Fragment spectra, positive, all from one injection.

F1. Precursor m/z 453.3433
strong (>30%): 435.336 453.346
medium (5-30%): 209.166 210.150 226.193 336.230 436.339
No confident formula. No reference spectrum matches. Observed at 72.9 min.

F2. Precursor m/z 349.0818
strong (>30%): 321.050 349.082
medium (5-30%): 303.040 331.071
No confident formula. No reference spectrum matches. Observed at 73.5 min.

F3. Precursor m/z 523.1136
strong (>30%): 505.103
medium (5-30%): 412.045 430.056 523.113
No confident formula. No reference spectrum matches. Observed at 73.4 min.

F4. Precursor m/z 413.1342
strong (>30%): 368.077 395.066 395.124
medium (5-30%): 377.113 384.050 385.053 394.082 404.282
No confident formula. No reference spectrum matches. Observed at 72.9 min.

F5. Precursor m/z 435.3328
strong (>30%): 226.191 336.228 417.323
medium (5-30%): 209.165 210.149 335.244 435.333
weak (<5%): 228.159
No confident formula. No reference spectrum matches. Observed at 73.5 min.

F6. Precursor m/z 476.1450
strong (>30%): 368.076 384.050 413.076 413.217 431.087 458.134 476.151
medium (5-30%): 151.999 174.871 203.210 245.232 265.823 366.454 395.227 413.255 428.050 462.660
No confident formula. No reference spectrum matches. Observed at 73.8 min.

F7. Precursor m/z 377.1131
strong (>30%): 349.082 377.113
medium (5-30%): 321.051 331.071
No confident formula. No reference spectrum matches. Observed at 73.9 min.

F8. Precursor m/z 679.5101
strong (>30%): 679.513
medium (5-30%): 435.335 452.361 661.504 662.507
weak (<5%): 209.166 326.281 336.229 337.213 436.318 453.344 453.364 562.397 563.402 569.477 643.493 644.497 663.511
No confident formula. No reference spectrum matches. Observed at 72.6 min.

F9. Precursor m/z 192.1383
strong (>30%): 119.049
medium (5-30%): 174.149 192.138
No confident formula. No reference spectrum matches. Observed at 72.7 min.

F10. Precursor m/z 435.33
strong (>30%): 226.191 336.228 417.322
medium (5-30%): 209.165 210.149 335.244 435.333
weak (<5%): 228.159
No confident formula. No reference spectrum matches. Observed at 72.7 min.

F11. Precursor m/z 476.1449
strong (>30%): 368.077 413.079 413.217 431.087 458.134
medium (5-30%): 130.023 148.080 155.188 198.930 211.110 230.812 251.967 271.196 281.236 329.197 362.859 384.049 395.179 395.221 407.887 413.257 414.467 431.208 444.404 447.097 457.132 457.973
No confident formula. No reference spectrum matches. Observed at 73.0 min.

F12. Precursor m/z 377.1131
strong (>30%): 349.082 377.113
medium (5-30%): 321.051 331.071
No confident formula. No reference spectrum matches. Observed at 72.9 min.

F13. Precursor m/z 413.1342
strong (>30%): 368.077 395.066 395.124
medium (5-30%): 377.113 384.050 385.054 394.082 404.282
No confident formula. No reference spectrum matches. Observed at 73.9 min.

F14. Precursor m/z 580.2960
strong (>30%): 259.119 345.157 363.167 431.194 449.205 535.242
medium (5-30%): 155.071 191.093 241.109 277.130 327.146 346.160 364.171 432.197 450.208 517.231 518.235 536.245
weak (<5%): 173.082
Small ions: 155.071 C8H11O3+. No confident formula. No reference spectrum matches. Observed at 73.5 min.

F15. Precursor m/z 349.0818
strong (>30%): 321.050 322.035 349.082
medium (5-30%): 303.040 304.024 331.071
No confident formula. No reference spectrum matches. Observed at 74.0 min.

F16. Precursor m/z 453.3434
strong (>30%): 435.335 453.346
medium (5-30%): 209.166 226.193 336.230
No confident formula. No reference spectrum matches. Observed at 73.6 min.

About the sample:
Source given for the study: environmental samples
Acquired on: LTQ Orbitrap Velos Pro
Study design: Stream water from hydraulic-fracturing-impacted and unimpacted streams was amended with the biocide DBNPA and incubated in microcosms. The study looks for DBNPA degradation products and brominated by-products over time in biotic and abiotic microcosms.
Health: hydraulic fracturing impacted
Microcosm type: abiotic
Time: day 14
Setting: Alex Branch stream
Material: stream water
Treatment: DBNPA biocide
Project: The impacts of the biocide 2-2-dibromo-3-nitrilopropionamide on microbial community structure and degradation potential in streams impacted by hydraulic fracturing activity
